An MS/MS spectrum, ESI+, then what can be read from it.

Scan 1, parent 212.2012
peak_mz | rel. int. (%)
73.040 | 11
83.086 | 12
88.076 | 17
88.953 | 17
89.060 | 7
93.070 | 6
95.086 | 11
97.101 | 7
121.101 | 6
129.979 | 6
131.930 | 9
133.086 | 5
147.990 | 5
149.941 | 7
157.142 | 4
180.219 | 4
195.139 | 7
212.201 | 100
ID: Composition C13H26NO+; not identified further. This scan alone may not settle the call. RT 4.7 min.

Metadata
Instrument: Q Exactive
This injection: blank or medium control
Study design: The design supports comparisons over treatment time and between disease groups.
Data set: Untargeted Metabolomics Samples UCSD
